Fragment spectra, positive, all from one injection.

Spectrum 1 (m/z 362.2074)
362.207, 100 C19H28N3O4+ precursor / 120.080, 64 C8H10N+ / 247.144, 62 C14H19N2O2+ / 263.140, 39 C14H19N2O3+ loss of C5H9NO / 86.096, 36 C5H12N+ / 360.203, 29 / 116.070, 27 C5H10NO2+ / 229.118, 21 C10H17N2O4+ / 276.173, 17 C15H22N3O2+ loss of C4H6O2 / 215.139, 15 C10H19N2O3+ / 201.127, 14 C14H17O+ / 245.130, 13 C14H17N2O2+ / 230.118, 11 C14H16NO2+ / 243.134, 10 C11H19N2O4+ / 129.100, 10 / 136.077, 8 C8H10NO+ / 110.072, 8 C5H8N3+ / 248.147, 8
ID: Ion C19H28N3O4+, likely [M+H]+ of C19H27N3O4; structure open. This scan alone may not settle the call. Eluted at 186 s.

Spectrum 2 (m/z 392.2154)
120.081, 100 C8H10N+ / 392.215, 93 C20H30N3O5+ precursor / 129.103, 70 C6H13N2O+ / 229.156, 60 C11H21N2O3+ / 136.075, 59 C8H10NO+ / 86.097, 56 C5H12N+ / 390.203, 53 / 116.071, 46 C5H10NO2+ / 110.071, 45 C5H8N3+ / 130.086, 40 C6H12NO2+ / 132.102, 30 C6H14NO2+ / 201.123, 30 C9H17N2O3+ / 219.144, 30 / 156.077, 26 C6H10N3O2+ / 147.115, 26 / 104.053, 23 / 213.124, 22 C10H17N2O3+ / 181.102, 21 C14H13+
ID: Best ion formula, uncertain: C20H30N3O5+. This spectrum alone may not be enough to confirm it. Eluted at 181 s.

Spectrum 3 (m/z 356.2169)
116.071, 100 C5H10NO2+ / 86.096, 55 C5H12N+ / 120.079, 27 / 84.082, 21 C5H10N+ / 354.196, 20 / 354.698, 19 / 160.041, 18 / 129.103, 16 C6H13N2O+ / 215.120, 15 / 269.163, 13 / 126.058, 13 / 136.076, 12 C8H10NO+ / 147.114, 11 C6H15N2O2+ / 192.104, 11 C11H14NO2+ / 163.041, 11 C9H7O3+ / 241.151, 11 / 183.108, 10 / 212.140, 10 C10H18N3O2+
ID: Best ion formula, uncertain: C17H30N3O5+. This scan alone may not settle the call. Eluted at 185 s.

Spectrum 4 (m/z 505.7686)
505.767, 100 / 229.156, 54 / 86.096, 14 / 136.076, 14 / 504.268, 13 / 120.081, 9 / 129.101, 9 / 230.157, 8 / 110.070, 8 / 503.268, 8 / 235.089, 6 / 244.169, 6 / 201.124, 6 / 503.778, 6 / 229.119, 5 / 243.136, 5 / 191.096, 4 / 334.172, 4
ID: By mass alone: 86.096 C5H12N+. Often a marker: 86.096 (leucine or isoleucine immonium); isomers are possible. Eluted at 184 s.

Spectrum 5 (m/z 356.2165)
116.071, 100 C5H10NO2+ / 86.096, 53 C5H12N+ / 120.081, 29 C8H10N+ / 241.153, 27 C12H21N2O3+ / 211.145, 20 C11H19N2O2+ / 129.101, 17 C6H13N2O+ / 269.160, 17 / 136.074, 16 / 227.104, 15 C10H15N2O4+ / 160.045, 15 / 84.081, 15 C5H10N+ / 213.159, 14 C11H21N2O2+ / 110.070, 12 C5H8N3+ / 239.137, 11 C12H19N2O3+ / 84.043, 11 C4H6NO+ / 354.202, 11 / 128.054, 11 / 243.137, 11
ID: Best ion formula, uncertain: C17H30N3O5+. This scan alone may not settle the call. Eluted at 184 s.

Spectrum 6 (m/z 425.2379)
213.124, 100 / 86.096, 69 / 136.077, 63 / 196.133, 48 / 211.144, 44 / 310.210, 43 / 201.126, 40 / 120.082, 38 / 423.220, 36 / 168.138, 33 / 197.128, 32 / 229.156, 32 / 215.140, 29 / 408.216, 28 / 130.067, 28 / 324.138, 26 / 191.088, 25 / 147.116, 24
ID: Possibly a dimer of the ion at 213.124. Losses from the precursor: NH3 to 408.216. By mass alone: 120.082 C8H10N+, 86.096 C5H12N+. Often a marker: 120.082 (phenylalanine immonium), 86.096 (leucine or isoleucine immonium); isomers are possible. Eluted at 185 s.

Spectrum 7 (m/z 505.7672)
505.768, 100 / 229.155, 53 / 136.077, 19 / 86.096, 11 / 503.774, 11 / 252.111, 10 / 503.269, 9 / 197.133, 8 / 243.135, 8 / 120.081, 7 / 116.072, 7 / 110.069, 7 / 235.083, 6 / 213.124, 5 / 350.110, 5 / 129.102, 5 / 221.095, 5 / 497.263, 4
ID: By mass alone: 116.072 C5H10NO2+, 86.096 C5H12N+. Often a marker: 86.096 (leucine or isoleucine immonium); isomers are possible. Eluted at 185 s.

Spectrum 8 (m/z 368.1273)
324.138, 100 C15H22N3O3S+ loss of CO2 / 160.043, 47 C6H10NO2S+ / 307.112, 27 C15H19N2O3S+ loss of CH3NO2 / 325.142, 15 / 366.203, 14 / 368.127, 14 C16H22N3O5S+ precursor / 189.071, 11 / 174.058, 11 C7H12NO2S+ / 175.087, 11 C10H11N2O+ / 120.081, 10 C8H10N+ / 86.096, 10 C5H12N+ / 191.084, 10 / 128.053, 10 C6H10NS+ / 106.065, 9 C7H8N+ / 140.072, 8 C7H10NO2+ / 308.113, 8 / 323.106, 7 C15H19N2O4S+ loss of CH3NO / 279.116, 7 C14H19N2O2S+ loss of C2H3NO3
ID: [M+H]+ of C16H21N3O5S; a weak lead is CC1(C)SC(C(NC(=O)C(N)c2ccccc2)C(=O)O)NC1C(=O)O or something close to it. Eluted at 185 s.
Chance of each structure for C16H21N3O5S [M+H]+: CC1(C)SC(C(NC(=O)C(N)c2ccccc2)C(=O)O)NC1C(=O)O (0.41) | other (0.59)

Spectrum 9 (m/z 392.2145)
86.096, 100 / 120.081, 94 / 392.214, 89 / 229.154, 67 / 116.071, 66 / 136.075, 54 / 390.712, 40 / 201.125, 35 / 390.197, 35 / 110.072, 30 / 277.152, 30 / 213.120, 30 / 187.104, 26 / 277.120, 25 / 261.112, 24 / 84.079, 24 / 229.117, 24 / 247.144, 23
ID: By mass alone: 116.071 C5H10NO2+, 86.096 C5H12N+. Often a marker: 86.096 (leucine or isoleucine immonium); isomers are possible. Eluted at 183 s.

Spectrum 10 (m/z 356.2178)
116.070, 100 C5H10NO2+ / 86.096, 55 C5H12N+ / 120.081, 32 C8H10N+ / 129.102, 19 C6H13N2O+ / 211.145, 19 C11H19N2O2+ / 160.043, 16 / 130.086, 16 C6H12NO2+ / 84.046, 15 C4H6NO+ / 147.113, 14 C6H15N2O2+ / 126.056, 13 C6H8NO2+ / 241.161, 13 / 227.109, 12 C15H15O2+ / 84.079, 12 / 228.134, 12 C10H18N3O3+ / 213.124, 11 C10H17N2O3+ / 132.101, 11 C6H14NO2+ / 215.118, 11 / 110.071, 10 C5H8N3+
ID: Best ion formula, uncertain: C17H30N3O5+. This scan alone may not settle the call. Eluted at 183 s.

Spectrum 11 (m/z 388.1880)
86.096, 100 C5H12N+ / 116.071, 72 C5H10NO2+ / 120.081, 41 C8H10N+ / 273.125, 34 C15H17N2O3+ / 386.191, 33 / 388.186, 32 C20H26N3O5+ precursor / 171.112, 29 C8H15N2O2+ / 229.157, 27 / 159.091, 26 C10H11N2+ / 160.043, 25 / 201.126, 25 / 129.101, 25 C6H13N2O+ / 219.135, 23 C9H19N2O4+ / 126.057, 22 C6H8NO2+ / 245.125, 21 / 84.042, 20 / 98.061, 18 C5H8NO+ / 136.077, 18 C8H10NO+
ID: Ion C20H26N3O5+, likely [M+H]+ of C20H25N3O5; structure open. Class: Carboxylic acids and derivatives. This scan alone may not settle the call. Eluted at 184 s.
Chance of each structure for C20H25N3O5 [M+H]+: O=CN1CCCC1C(=O)NC(Cc1ccccc1)C(=O)N1CCCC1C(=O)O (in silico) (0.18) | other (0.82)

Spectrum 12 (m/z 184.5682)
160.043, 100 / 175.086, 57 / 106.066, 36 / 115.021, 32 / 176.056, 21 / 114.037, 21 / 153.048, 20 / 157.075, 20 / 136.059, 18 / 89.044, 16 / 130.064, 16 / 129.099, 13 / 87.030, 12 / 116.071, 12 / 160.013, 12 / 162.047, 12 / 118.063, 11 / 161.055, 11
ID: No annotation. Eluted at 185 s.

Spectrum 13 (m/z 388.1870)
116.071, 100 C5H10NO2+ / 86.096, 93 C5H12N+ / 98.060, 44 C5H8NO+ / 229.154, 43 C11H21N2O3+ / 245.129, 43 C14H17N2O2+ / 273.125, 41 C15H17N2O3+ / 388.184, 34 C20H26N3O5+ precursor / 126.055, 33 C6H8NO2+ / 120.080, 19 C8H10N+ / 386.125, 19 / 129.101, 18 C6H13N2O+ / 386.220, 18 / 246.138, 17 / 175.118, 13 / 110.073, 13 / 160.042, 12 / 328.182, 12 / 158.092, 12 C6H12N3O2+
ID: Ion C20H26N3O5+, likely [M+H]+ of C20H25N3O5; structure open. Class: Carboxylic acids and derivatives. This scan alone may not settle the call. Eluted at 186 s.
Chance of each structure for C20H25N3O5 [M+H]+: O=CN1CCCC1C(=O)NC(Cc1ccccc1)C(=O)N1CCCC1C(=O)O (in silico) (0.16) | other (0.84)

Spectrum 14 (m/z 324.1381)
324.137, 100 C15H22N3O3S+ precursor / 307.113, 34 C15H19N2O3S+ loss of NH3 / 86.096, 34 C5H12N+ / 160.043, 20 C6H10NO2S+ / 120.080, 19 C8H10N+ / 175.089, 17 C7H15N2OS+ / 189.070, 15 C7H13N2O2S+ / 151.088, 13 C8H11N2O+ / 128.052, 12 C6H10NS+ / 106.065, 12 C7H8N+ / 116.071, 12 C5H10NO2+ / 147.112, 10 C6H15N2O2+ / 147.091, 10 C9H11N2+ / 174.061, 9 / 110.071, 9 C5H8N3+ / 129.102, 8 C6H13N2O+ / 262.088, 8 C14H16NO2S+ loss of CH6N2O / 191.087, 8 C7H15N2O2S+
ID: Best ion formula, uncertain: C15H22N3O3S+. Class: Carboxylic acids and derivatives. May be an in-source fragment. Eluted at 185 s.

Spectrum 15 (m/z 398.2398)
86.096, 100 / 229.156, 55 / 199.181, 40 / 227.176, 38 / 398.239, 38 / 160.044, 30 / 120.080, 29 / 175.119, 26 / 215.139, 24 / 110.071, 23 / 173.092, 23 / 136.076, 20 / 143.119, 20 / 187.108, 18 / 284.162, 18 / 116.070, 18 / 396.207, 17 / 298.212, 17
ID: By mass alone: 116.070 C5H10NO2+, 86.096 C5H12N+. Often a marker: 86.096 (leucine or isoleucine immonium); isomers are possible. Eluted at 181 s.

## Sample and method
Species: Mus musculus
MS platform: maXis
Method: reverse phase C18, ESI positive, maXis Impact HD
Material: feces
Health: NASH, obesity, HCC, ABX
Treatment: high-fat diet
Strain: C57Bl/6
Antibiotics: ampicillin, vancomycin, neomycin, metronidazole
Time: 11 months
Extract: ethanol-water (9:1)
Data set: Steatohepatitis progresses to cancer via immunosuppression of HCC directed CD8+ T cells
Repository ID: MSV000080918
